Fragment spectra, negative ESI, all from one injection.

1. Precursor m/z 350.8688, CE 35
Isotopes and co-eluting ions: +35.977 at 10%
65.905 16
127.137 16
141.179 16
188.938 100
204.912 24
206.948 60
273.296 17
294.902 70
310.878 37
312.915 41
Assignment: Likely inorganic or metal-containing ion. Observed at 1081 s.

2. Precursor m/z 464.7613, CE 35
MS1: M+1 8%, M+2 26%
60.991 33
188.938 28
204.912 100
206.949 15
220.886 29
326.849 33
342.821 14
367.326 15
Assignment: Likely inorganic or metal-containing ion. Observed at 1074 s.

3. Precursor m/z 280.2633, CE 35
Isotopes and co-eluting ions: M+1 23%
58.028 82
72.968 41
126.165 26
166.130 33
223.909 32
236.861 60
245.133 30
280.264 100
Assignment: Ion formula probably C18H34NO-. This scan alone may not settle the call. Much of the strong signal is not assigned to this ion. Observed at 1049 s.

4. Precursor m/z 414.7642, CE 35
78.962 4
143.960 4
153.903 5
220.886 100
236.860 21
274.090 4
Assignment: Likely inorganic or metal-containing ion. This scan alone may not settle the call. Observed at 1056 s.

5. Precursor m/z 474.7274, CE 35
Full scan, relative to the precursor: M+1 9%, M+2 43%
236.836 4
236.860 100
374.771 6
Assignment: Likely inorganic or metal-containing ion. This scan alone may not settle the call. Observed at 1048 s.

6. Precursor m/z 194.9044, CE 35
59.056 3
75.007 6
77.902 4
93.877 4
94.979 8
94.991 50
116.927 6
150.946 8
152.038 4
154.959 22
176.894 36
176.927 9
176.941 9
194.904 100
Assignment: Likely inorganic or metal-containing ion. Observed at 1073 s.

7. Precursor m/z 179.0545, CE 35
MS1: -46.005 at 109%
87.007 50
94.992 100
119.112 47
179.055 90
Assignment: The ion is C6H11O6-. This scan alone may not settle the call. Much of the strong signal is not assigned to this ion. Observed at 1063 s.

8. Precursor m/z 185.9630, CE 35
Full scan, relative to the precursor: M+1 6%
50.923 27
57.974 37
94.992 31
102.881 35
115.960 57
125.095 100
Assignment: Likely inorganic or metal-containing ion. This scan alone may not settle the call. Observed at 1070 s.

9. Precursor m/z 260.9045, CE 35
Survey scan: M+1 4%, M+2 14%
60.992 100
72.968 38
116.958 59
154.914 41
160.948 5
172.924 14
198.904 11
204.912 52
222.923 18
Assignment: Likely inorganic or metal-containing ion. Observed at 1045 s.

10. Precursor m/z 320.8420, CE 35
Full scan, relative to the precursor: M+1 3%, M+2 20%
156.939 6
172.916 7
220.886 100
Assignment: Likely inorganic or metal-containing ion. Observed at 1066 s.

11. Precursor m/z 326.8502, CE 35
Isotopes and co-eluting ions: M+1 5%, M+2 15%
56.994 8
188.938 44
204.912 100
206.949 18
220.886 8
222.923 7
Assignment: Likely inorganic or metal-containing ion. Observed at 1081 s.

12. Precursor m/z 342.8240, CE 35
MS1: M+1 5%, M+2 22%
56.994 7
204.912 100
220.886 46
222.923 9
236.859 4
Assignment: Likely inorganic or metal-containing ion. Observed at 1070 s.

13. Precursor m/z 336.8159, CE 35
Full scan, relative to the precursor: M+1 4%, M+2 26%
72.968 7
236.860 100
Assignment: Likely inorganic or metal-containing ion. Observed at 1045 s.

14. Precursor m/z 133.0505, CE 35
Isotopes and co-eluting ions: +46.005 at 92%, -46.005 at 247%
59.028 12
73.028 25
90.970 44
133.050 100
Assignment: Ion formula probably C5H9O4-. Observed at 1062 s.

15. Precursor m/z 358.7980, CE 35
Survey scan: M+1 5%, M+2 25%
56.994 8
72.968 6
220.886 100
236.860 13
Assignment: Likely inorganic or metal-containing ion. Observed at 1063 s.

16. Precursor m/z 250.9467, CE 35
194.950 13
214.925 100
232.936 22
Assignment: Likely inorganic or metal-containing ion. Observed at 1077 s.

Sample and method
Species: Mus musculus
MS platform: Thermo Q Exactive Orbitrap
Preparation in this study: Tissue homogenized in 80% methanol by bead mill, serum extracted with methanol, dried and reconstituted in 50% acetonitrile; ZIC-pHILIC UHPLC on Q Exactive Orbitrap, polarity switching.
Material: maternal serum
Time: embryonic day 15
Genotype: wild type dam
Treatment: 13C-glucose infusion of dam for 3 hours
Health: normal pregnancy (euglycemic)
Dataset: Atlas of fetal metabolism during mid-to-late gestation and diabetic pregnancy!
